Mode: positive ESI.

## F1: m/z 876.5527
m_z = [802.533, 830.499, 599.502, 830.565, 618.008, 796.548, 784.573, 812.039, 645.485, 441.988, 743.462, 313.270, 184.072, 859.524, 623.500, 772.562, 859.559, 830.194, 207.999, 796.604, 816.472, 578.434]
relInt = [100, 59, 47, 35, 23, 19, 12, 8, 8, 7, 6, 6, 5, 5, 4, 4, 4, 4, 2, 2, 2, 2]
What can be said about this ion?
Best ion formula, uncertain: C45H83NO13P+. A better scan would help confirm this. Elutes at 315 s.

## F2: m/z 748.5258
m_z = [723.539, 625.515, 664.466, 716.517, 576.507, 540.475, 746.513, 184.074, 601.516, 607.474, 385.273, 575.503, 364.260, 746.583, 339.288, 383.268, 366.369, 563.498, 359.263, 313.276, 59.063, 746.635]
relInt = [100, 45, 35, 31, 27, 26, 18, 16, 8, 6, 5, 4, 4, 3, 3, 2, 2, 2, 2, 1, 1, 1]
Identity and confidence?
Best ion formula, uncertain: C43H75NO7P+. Elutes at 321 s.

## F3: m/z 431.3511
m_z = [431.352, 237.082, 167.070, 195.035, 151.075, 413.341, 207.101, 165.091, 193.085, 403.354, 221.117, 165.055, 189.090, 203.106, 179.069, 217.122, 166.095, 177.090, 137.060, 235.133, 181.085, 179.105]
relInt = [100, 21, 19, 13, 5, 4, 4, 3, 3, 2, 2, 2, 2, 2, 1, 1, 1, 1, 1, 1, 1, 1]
label = ["precursor", "", "C9H11O3+", "", "C9H11O2+", "C28H45O2+ loss of H2O", "C12H15O3+", "C10H13O2+", "C11H13O3+", "", "C13H17O3+", "C9H9O3+", "", "C13H15O2+", "", "C14H17O2+", "", "", "C8H9O2+", "C14H19O3+ loss of C14H28", "C10H13O3+", ""]
Identity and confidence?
Best ion formula, uncertain: C28H47O3+. Elutes at 323 s.
Candidates for C28H46O3 [M+H]+, with the chance of each: CC(=CCC1=C(O)C(C)=C(C)C(=O)C1=O)CCCC(C)CCCC(C)CCCC(C)C 23%; CC1=C(C)C2=C(CCC(C)(CCCC(C)CCCC(C)CCCC(C)C)O2)C(=O)C1=O 10%; Cc1c(O)cc2c(c1C)OC(C)(CCCC(C)CCCC(C)CCCC(C)C)CC2=O 4%; Cc1cc2c(c(C)c1O)C(=O)CC(C)(CCCC(C)CCCC(C)CCCC(C)C)O2 3%; not listed 60%

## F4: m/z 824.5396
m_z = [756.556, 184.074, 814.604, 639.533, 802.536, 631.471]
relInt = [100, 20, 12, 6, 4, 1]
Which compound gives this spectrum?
Best ion formula, uncertain: C43H80NNaO10P+. Another ion of the same compound would help confirm this. Elutes at 344 s.

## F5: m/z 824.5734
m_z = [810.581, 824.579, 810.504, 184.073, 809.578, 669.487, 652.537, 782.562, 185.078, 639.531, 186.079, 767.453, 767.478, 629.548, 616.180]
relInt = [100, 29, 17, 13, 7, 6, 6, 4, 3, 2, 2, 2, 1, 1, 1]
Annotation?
Best ion formula, uncertain: C46H83NO9P+. Elutes at 354 s.

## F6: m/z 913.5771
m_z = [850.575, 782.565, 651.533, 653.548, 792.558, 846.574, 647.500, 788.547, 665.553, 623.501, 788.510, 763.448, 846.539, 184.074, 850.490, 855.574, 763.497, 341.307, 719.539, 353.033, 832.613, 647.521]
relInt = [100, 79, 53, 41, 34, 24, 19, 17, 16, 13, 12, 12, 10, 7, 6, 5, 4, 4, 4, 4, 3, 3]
label = ["C48H83O10P+•", "", "", "", "", "", "C36H72O7P+", "C46H76O10+•", "C44H73O4+", "", "", "", "C48H79O10P+•", "", "", "C47H84O11P+ loss of C2H2O2", "", "C21H41O3+", "", "", "", ""]
Best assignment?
Probably PI 40:5, C49H85O13P, as [M+H]+. Elutes at 357 s.

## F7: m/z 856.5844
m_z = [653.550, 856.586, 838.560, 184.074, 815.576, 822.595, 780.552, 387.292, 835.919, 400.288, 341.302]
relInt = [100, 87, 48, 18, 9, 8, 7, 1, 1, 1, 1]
label = ["", "precursor", "", "C5H15NO4P+", "", "", "C44H79NO8P+ loss of C6H4", "", "", "", ""]
What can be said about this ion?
Ion C50H83NO8P+, likely [M+H]+ of C50H82NO8P; structure open. A better scan would help confirm this. Elutes at 362 s.

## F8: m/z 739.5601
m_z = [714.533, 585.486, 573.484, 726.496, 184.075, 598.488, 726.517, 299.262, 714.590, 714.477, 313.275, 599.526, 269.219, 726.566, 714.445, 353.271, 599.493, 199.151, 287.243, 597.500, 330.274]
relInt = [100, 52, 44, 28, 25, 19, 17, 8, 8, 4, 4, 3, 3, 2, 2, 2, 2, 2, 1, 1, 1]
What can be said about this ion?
Best ion formula, uncertain: C41H81NaO7P+. Another ion of the same compound would help confirm this. Elutes at 363 s.

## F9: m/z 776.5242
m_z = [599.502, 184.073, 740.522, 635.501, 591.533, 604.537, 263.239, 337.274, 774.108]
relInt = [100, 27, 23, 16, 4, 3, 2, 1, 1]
label = ["C39H67O4+ loss of C5H8NO4P", "C5H15NO4P+", "", "", "C38H71O4+ loss of C6H4NO4P", "", "", "", ""]
Identity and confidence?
Best ion formula, uncertain: C44H75NO8P+. A better scan would help confirm this. Elutes at 363 s.

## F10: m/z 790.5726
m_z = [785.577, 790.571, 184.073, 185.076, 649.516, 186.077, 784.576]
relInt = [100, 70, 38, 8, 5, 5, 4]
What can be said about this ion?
Composition C46H81NO7P+; not identified further. Elutes at 372 s.

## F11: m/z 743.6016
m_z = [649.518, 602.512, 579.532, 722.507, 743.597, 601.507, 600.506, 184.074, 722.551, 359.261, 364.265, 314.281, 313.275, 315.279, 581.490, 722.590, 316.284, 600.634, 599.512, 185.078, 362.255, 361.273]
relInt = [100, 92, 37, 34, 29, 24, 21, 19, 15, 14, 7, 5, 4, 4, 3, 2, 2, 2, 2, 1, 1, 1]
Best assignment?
Tentative formulas, best first: C42H84N2O6P+, score 0.12. Elutes at 381 s.

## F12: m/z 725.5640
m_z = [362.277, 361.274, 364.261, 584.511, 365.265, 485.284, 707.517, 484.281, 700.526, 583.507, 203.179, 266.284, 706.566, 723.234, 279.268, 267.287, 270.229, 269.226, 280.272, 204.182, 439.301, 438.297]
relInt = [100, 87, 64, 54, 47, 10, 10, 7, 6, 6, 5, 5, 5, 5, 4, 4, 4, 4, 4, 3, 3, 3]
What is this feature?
Tentative formulas, best first: C41H77N2O8+, score 0.20. Elutes at 401 s.

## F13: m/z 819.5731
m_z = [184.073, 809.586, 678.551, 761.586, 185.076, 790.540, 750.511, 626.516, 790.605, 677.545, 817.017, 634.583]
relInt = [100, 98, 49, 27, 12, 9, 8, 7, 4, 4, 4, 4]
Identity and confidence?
Best ion formula, uncertain: C47H81NO8P+. Class: Glycerophospholipids. The selected precursor is its M+1 isotope peak. Elutes at 417 s.

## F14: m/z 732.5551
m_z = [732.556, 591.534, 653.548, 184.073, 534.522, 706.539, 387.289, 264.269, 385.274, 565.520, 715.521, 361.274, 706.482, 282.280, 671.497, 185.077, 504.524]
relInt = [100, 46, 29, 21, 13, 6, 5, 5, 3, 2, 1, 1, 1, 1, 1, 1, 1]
label = ["precursor", "C38H71O4+ loss of C2H8NO4P", "", "C5H15NO4P+", "C35H68NO2+ loss of C5H11O6P", "C38H77NO8P+ loss of C2H2", "C25H39O3+", "C18H34N+", "C25H37O3+", "C36H69O4+ loss of C4H10NO4P", "", "", "", "", "", "", ""]
Identity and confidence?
Best ion formula, uncertain: C40H79NO8P+. A better scan would help confirm this. Elutes at 424 s.

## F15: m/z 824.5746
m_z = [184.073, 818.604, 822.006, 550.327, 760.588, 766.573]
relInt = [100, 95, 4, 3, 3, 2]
label = ["C5H15NO4P+", "", "", "", "", ""]
What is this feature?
Tentatively the lipid PC 38:5;O (C46H82NO9P, [M+H]+). Elutes at 424 s.

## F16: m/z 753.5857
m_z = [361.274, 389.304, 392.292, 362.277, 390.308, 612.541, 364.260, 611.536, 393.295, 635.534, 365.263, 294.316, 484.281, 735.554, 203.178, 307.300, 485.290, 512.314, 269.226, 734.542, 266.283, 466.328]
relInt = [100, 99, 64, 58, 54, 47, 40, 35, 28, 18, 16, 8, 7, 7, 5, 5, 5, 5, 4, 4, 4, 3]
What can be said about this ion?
Tentative formulas, best first: C43H82N2O6P+, score 0.09. Elutes at 429 s.

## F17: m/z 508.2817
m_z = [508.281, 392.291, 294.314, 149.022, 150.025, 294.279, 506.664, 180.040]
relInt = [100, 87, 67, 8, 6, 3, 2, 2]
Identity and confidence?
Tentative formulas, best first: C26H42N3O5S+, score 0.10. Elutes at 431 s.

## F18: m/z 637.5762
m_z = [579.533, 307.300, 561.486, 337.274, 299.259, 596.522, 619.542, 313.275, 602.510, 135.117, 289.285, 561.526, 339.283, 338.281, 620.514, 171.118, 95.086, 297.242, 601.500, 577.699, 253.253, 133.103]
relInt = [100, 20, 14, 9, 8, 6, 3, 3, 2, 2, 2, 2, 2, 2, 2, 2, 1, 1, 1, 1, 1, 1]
label = ["C37H71O4+ loss of C3H6O", "C21H39O+", "", "C21H37O3+", "C18H35O3+", "", "", "", "", "", "", "", "", "", "", "", "", "", "", "", "", ""]
What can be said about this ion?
Best ion formula, uncertain: C40H77O5+. Elutes at 438 s.

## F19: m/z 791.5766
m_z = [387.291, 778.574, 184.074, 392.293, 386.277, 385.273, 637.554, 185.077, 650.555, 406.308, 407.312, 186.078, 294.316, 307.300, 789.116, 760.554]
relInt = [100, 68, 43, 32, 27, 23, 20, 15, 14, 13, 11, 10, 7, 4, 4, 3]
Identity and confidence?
Best ion formula, uncertain: C46H81NO7P+. The selected precursor is its M+1 isotope peak. Elutes at 441 s.

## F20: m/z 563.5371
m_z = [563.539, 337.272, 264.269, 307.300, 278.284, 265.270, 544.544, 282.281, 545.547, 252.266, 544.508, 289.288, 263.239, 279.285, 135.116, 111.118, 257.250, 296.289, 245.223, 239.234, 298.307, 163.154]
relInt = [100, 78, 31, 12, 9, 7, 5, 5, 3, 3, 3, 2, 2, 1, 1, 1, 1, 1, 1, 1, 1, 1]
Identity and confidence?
Best ion formula, uncertain: C37H71O3+. Another ion of the same compound would help confirm this. Elutes at 456 s.

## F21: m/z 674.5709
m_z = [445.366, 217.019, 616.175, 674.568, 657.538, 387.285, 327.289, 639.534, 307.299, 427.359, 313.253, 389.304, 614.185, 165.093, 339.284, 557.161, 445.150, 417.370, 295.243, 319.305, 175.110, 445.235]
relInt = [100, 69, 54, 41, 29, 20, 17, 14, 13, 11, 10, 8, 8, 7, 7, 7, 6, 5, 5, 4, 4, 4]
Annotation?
Ion C42H76NO5+, likely [M+NH4]+ of C42H72O5; structure open. Elutes at 466 s.

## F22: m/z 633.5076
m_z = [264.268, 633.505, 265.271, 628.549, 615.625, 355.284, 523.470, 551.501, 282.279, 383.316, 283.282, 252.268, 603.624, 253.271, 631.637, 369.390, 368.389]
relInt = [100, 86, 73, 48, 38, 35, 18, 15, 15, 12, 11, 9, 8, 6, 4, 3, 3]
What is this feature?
Composition C37H70NaO6+; not identified further. Another ion of the same compound would help confirm this. Elutes at 499 s.

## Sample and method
Organism: Rattus norvegicus
Preparation in this study: Lipid extraction from supraspinatus muscle.
Health: rotator cuff tear
Material: supraspinatus muscle
Time: 10 days after surgery
Setting: left shoulder
Title: Metabolomics Workbench ST000666 - GNPS - Rat Rotator Cuff Lipidomics
MassIVE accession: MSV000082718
